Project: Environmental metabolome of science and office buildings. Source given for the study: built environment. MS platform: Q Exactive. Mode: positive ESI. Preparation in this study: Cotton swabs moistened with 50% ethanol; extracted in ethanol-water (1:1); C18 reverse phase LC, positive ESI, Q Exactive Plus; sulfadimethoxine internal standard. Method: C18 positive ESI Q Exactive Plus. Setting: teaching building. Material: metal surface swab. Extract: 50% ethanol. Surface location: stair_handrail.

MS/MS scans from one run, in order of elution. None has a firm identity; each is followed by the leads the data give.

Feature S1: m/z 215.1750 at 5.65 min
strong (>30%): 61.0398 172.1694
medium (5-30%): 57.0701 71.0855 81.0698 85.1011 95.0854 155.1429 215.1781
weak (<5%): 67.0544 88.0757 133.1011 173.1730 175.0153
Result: [M+H]+ of C11H22N2O2, probably N-carbamoyldecanamide, CCCCCCCCCC(=O)NC(N)=O.
Structure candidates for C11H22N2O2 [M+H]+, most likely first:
75% N-carbamoyldecanamide, CCCCCCCCCC(=O)NC(N)=O
25% something else
Fragment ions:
57.0701: C4H9+
71.0855: C5H11+
81.0698: C6H9+
85.1011: C6H13+
88.0757: C4H10NO+
95.0854: C7H11+
133.1011: C10H13+
155.1429: C10H19O+
172.1694: C10H22NO+

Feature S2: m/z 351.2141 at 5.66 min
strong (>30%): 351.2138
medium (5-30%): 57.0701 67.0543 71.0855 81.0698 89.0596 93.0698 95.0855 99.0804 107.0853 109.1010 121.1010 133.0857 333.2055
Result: Small ions: 133.0857 C6H13O3+, 121.1010 C9H13+, 109.1010 C8H13+, 107.0853 C8H11+, 99.0804 C6H11O+, 95.0855 C7H11+, 93.0698 C7H9+, 89.0596 C4H9O2+, 81.0698 C6H9+, 71.0855 C5H11+, 67.0543 C5H7+, 57.0701 C4H9+. Formula candidates: C18H32NaO5+ 0.43.

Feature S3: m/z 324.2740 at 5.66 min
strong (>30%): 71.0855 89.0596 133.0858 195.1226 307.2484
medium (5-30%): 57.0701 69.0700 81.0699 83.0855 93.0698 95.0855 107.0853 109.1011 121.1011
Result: [M+NH4]+ of C16H34O5; best candidate, uncertain: CCCCCCCCOCCOCCOCCOCCO. Likely class: Organooxygen compounds.
Structure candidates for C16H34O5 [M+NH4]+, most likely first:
63% CCCCCCCCOCCOCCOCCOCCO
37% something else
Fragment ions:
57.0701: C4H9+
69.0700: C5H9+
71.0855: C5H11+
81.0699: C6H9+
83.0855: C6H11+
89.0596: C4H9O2+
93.0698: C7H9+
95.0855: C7H11+
107.0853: C8H11+
109.1011: C8H13+
121.1011: C9H13+
133.0858: C6H13O3+
195.1226: C8H19O5+
307.2484: C16H35O5+

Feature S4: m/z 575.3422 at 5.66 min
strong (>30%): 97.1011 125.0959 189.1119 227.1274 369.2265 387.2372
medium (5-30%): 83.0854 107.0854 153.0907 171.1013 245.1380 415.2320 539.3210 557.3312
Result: Ion formula probably C29H51O11+.
Fragment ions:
83.0854: C6H11+
97.1011: C7H13+
107.0854: C8H11+
125.0959: C8H13O+
153.0907: C9H13O2+
171.1013: C9H15O3+
189.1119: C9H17O4+
227.1274: C12H19O4+
245.1380: C12H21O5+
369.2265: C20H33O6+
387.2372: C20H35O7+
415.2320: C21H35O8+
539.3210: C29H47O9+
557.3312: C29H49O10+

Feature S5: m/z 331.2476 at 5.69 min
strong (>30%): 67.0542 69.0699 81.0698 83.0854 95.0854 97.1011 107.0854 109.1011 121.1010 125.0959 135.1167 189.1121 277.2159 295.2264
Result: A weak lead: FA 18:1;O3, C18H34O5, [M+H]+.
Fragment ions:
67.0542: C5H7+
69.0699: C5H9+
81.0698: C6H9+
83.0854: C6H11+
95.0854: C7H11+
97.1011: C7H13+
107.0854: C8H11+
109.1011: C8H13+
121.1010: C9H13+
125.0959: C8H13O+
135.1167: C10H15+
189.1121: C9H17O4+
277.2159: C18H29O2+
295.2264: C18H31O3+

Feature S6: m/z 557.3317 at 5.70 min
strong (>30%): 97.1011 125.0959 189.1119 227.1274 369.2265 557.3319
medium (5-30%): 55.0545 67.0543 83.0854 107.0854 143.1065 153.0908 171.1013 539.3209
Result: Ion formula probably C29H49O10+. This scan alone may not settle the call.
Fragment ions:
55.0545: C4H7+
67.0543: C5H7+
83.0854: C6H11+
97.1011: C7H13+
107.0854: C8H11+
125.0959: C8H13O+
143.1065: C8H15O2+
153.0908: C9H13O2+
171.1013: C9H15O3+
189.1119: C9H17O4+
227.1274: C12H19O4+
369.2265: C20H33O6+
539.3209: C29H47O9+
557.3319: precursor

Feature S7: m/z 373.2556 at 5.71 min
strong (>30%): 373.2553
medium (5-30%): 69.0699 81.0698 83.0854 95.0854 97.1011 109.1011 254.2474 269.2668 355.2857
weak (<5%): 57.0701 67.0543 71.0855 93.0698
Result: Small ions: 109.1011 C8H13+, 97.1011 C7H13+, 95.0854 C7H11+, 93.0698 C7H9+, 83.0854 C6H11+, 81.0698 C6H9+, 71.0855 C5H11+, 69.0699 C5H9+, 67.0543 C5H7+, 57.0701 C4H9+.

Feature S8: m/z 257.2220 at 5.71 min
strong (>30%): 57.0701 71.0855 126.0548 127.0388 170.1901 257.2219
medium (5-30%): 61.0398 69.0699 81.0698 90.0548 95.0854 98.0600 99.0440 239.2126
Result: Ion formula probably C14H29N2O2+. This spectrum alone may not be enough to confirm it.
Fragment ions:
57.0701: C4H9+
69.0699: C5H9+
71.0855: C5H11+
81.0698: C6H9+
90.0548: C3H8NO2+
95.0854: C7H11+
98.0600: C5H8NO+
99.0440: C5H7O2+
126.0548: C6H8NO2+
170.1901: C11H24N+
257.2219: precursor

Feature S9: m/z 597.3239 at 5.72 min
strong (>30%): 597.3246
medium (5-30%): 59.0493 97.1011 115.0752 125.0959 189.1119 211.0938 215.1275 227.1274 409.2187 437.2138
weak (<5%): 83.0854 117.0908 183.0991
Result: Ion formula probably C29H50NaO11+.
Fragment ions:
59.0493: C3H7O+
83.0854: C6H11+
97.1011: C7H13+
115.0752: C6H11O2+
117.0908: C6H13O2+
125.0959: C8H13O+
183.0991: C8H16NaO3+
189.1119: C9H17O4+
211.0938: C9H16NaO4+
215.1275: C11H19O4+
227.1274: C12H19O4+
409.2187: C20H34NaO7+
437.2138: C21H34NaO8+
597.3246: precursor

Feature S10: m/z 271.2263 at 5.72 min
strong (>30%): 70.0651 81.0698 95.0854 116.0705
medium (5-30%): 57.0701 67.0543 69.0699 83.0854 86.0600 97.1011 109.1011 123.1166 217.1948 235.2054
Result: Neutral losses: 2 H2O to 235.2054, 3 H2O to 217.1948. Small ions: 123.1166 C9H15+, 109.1011 C8H13+, 97.1011 C7H13+, 95.0854 C7H11+, 83.0854 C6H11+, 81.0698 C6H9+, 70.0651 C4H8N+, 69.0699 C5H9+, 67.0543 C5H7+, 57.0701 C4H9+.

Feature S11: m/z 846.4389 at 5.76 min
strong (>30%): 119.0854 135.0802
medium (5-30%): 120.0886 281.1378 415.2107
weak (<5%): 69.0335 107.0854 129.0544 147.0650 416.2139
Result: Small ions: 135.0802 C9H11O+, 119.0854 C9H11+.

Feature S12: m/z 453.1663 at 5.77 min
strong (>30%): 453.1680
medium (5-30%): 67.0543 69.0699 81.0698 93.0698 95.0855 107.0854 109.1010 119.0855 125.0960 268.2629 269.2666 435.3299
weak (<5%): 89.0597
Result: Ion formula probably C24H30KO6+. This scan alone may not settle the call.
Fragment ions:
67.0543: C5H7+
69.0699: C5H9+
81.0698: C6H9+
93.0698: C7H9+
95.0855: C7H11+
107.0854: C8H11+
109.1010: C8H13+
119.0855: C9H11+
125.0960: C8H13O+
453.1680: precursor

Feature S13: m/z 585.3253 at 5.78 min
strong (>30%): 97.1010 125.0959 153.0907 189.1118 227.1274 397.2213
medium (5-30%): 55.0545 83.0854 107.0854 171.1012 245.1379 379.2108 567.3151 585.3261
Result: Ion formula probably C30H49O11+.
Fragment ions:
55.0545: C4H7+
83.0854: C6H11+
97.1010: C7H13+
107.0854: C8H11+
125.0959: C8H13O+
153.0907: C9H13O2+
171.1012: C9H15O3+
189.1118: C9H17O4+
227.1274: C12H19O4+
245.1379: C12H21O5+
379.2108: C21H31O6+
397.2213: C21H33O7+
567.3151: C30H47O10+
585.3261: precursor

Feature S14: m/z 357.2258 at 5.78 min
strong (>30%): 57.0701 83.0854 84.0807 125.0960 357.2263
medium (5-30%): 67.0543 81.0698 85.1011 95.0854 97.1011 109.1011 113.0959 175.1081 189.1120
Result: Small ions: 125.0960 C8H13O+, 113.0959 C7H13O+, 109.1011 C8H13+, 97.1011 C7H13+, 95.0854 C7H11+, 85.1011 C6H13+, 84.0807 C5H10N+, 83.0854 C6H11+, 81.0698 C6H9+, 67.0543 C5H7+, 57.0701 C4H9+.

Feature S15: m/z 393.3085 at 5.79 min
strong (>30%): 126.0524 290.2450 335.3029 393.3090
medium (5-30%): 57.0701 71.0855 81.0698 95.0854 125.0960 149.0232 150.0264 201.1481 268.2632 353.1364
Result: Ion formula probably C21H42N2NaO3+. This ion alone may not settle the call.
Fragment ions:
57.0701: C4H9+
71.0855: C5H11+
81.0698: C6H9+
95.0854: C7H11+
125.0960: C8H13O+
126.0524: C4H9NNaO2+
201.1481: C11H21O3+
268.2632: C17H34NO+
290.2450: C17H33NNaO+
335.3029: C19H40N2NaO+
393.3090: precursor

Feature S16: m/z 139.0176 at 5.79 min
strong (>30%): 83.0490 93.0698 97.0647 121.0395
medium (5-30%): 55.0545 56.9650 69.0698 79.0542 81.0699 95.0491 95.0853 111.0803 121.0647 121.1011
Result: Small ions: 55.0545 C4H7+.

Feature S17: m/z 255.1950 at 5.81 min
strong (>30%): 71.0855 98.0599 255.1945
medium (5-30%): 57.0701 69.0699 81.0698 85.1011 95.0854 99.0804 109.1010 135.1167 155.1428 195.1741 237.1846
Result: Composition C15H27O3+; not identified further.
Fragment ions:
57.0701: C4H9+
69.0699: C5H9+
71.0855: C5H11+
81.0698: C6H9+
85.1011: C6H13+
95.0854: C7H11+
99.0804: C6H11O+
109.1010: C8H13+
135.1167: C10H15+
155.1428: C10H19O+
195.1741: C13H23O+
237.1846: C15H25O2+
255.1945: precursor

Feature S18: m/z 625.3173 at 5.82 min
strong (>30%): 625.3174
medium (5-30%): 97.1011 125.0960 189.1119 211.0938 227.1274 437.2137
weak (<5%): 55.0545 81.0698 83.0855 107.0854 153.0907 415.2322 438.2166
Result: Ion formula probably C30H50NaO12+.
Fragment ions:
55.0545: C4H7+
81.0698: C6H9+
83.0855: C6H11+
97.1011: C7H13+
107.0854: C8H11+
125.0960: C8H13O+
153.0907: C9H13O2+
189.1119: C9H17O4+
211.0938: C9H16NaO4+
227.1274: C12H19O4+
415.2322: C21H35O8+
437.2137: C21H34NaO8+
625.3174: precursor

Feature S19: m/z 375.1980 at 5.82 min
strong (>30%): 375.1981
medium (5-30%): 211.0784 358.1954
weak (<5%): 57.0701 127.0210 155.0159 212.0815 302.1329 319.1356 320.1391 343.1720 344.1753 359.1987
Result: Likely formula C22H30O3S ([M+H]+, ion C22H31O3S+). Likely class: Benzene and substituted derivatives.
Structure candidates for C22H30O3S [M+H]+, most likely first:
36% Cc1cc(O)c(C(C)(C)C)cc1S(=O)c1cc(C(C)(C)C)c(O)cc1C
18% Cc1cc(S(=O)c2cc(C)c(O)c(C(C)(C)C)c2)cc(C(C)(C)C)c1O
46% something else
Fragment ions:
57.0701: C4H9+
155.0159: C7H7O2S+
211.0784: C11H15O2S+
319.1356: C18H23O3S+
343.1720: C21H27O2S+
358.1954: C22H30O2S+•
375.1981: precursor

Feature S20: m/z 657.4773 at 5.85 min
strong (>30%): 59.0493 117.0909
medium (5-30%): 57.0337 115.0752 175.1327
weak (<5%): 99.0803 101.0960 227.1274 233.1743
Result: [M+H]+ of C33H68O12, probably PPG (11), CC(O)COC(C)COC(C)COC(C)COC(C)COC(C)COC(C)COC(C)COC(C)COC(C)COC(C)CO. Likely class: Organooxygen compounds.
Structure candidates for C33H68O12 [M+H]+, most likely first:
75% PPG (11), CC(O)COC(C)COC(C)COC(C)COC(C)COC(C)COC(C)COC(C)COC(C)COC(C)COC(C)CO
25% something else
Fragment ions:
57.0337: C3H5O+
59.0493: C3H7O+
115.0752: C6H11O2+
117.0909: C6H13O2+
175.1327: C9H19O3+

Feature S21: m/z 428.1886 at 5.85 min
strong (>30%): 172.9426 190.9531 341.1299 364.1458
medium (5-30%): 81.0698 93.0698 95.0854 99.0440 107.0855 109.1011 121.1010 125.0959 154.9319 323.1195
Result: Small ions: 125.0959 C8H13O+, 121.1010 C9H13+, 109.1011 C8H13+, 107.0855 C8H11+, 99.0440 C5H7O2+, 95.0854 C7H11+, 93.0698 C7H9+, 81.0698 C6H9+.

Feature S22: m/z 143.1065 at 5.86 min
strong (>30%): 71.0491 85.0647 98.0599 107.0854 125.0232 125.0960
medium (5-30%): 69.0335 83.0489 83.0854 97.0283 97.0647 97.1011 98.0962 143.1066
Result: Composition C8H15O2+; not identified further.
Fragment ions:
69.0335: C4H5O+
71.0491: C4H7O+
83.0489: C5H7O+
83.0854: C6H11+
85.0647: C5H9O+
97.0647: C6H9O+
97.1011: C7H13+
107.0854: C8H11+
125.0960: C8H13O+
143.1066: precursor

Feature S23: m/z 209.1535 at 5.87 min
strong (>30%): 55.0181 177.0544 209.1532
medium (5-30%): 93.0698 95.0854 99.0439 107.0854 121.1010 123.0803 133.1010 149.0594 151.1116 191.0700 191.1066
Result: Composition C13H21O2+; not identified further.
Fragment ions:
55.0181: C3H3O+
93.0698: C7H9+
95.0854: C7H11+
99.0439: C5H7O2+
107.0854: C8H11+
121.1010: C9H13+
123.0803: C8H11O+
133.1010: C10H13+
151.1116: C10H15O+
209.1532: precursor

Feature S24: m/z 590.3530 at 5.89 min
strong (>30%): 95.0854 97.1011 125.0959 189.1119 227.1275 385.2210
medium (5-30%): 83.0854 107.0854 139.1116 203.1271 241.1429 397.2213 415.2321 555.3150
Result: Ion formula probably C29H52NO11+.
Fragment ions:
83.0854: C6H11+
95.0854: C7H11+
97.1011: C7H13+
107.0854: C8H11+
125.0959: C8H13O+
139.1116: C9H15O+
189.1119: C9H17O4+
203.1271: C10H19O4+
227.1275: C12H19O4+
241.1429: C13H21O4+
385.2210: C20H33O7+
397.2213: C21H33O7+
415.2321: C21H35O8+
555.3150: C29H47O10+

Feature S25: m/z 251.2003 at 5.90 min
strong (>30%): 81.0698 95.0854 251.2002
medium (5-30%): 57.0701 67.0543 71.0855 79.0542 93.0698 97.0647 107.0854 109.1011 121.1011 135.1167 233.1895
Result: Neutral losses: H2O to 233.1895. Small ions: 135.1167 C10H15+, 121.1011 C9H13+, 109.1011 C8H13+, 107.0854 C8H11+, 97.0647 C6H9O+, 95.0854 C7H11+, 93.0698 C7H9+, 81.0698 C6H9+, 79.0542 C6H7+, 71.0855 C5H11+, 67.0543 C5H7+, 57.0701 C4H9+.

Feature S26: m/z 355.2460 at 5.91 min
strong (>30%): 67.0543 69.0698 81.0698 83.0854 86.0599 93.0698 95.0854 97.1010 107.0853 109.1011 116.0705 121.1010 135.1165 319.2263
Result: Small ions: 135.1165 C10H15+, 121.1010 C9H13+, 116.0705 C5H10NO2+, 109.1011 C8H13+, 107.0853 C8H11+, 97.1010 C7H13+, 95.0854 C7H11+, 93.0698 C7H9+, 86.0599 C4H8NO+, 83.0854 C6H11+, 81.0698 C6H9+, 69.0698 C5H9+, 67.0543 C5H7+.

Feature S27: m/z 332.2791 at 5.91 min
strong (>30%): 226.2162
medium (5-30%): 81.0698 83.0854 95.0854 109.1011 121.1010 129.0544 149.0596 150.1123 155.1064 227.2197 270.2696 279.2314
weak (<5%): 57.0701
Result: Ion formula probably C18H38NO4+.
Structure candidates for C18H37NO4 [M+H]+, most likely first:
14% N-[2-[2-(2-hydroxyethoxy)ethoxy]ethyl]dodecanamide, CCCCCCCCCCCC(=O)NCCOCCOCCO
86% something else
Fragment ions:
57.0701: C4H9+
81.0698: C6H9+
83.0854: C6H11+
95.0854: C7H11+
109.1011: C8H13+
121.1010: C9H13+
129.0544: C6H9O3+
150.1123: C6H16NO3+
155.1064: C9H15O2+
226.2162: C14H28NO+
279.2314: C18H31O2+

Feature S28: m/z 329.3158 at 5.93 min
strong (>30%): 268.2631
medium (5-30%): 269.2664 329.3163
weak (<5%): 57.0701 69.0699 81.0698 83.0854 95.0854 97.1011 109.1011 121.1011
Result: [M+H]+ of C19H40N2O2; probably N,N-dimethyl-3-(tetradecanoylamino)propan-1-amine oxide, CCCCCCCCCCCCCC(=O)NCCC[N+](C)(C)[O-] or a near isomer. Likely class: Fatty Acyls.
Structure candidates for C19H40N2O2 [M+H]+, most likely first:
71% N,N-dimethyl-3-(tetradecanoylamino)propan-1-amine oxide, CCCCCCCCCCCCCC(=O)NCCC[N+](C)(C)[O-]
29% something else
Fragment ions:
95.0854: C7H11+
268.2631: C17H34NO+
329.3163: precursor

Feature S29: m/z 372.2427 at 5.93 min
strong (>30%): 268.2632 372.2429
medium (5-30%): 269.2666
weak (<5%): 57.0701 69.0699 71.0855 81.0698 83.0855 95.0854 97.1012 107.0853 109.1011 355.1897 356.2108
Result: Small ions: 95.0854 C7H11+, 81.0698 C6H9+.
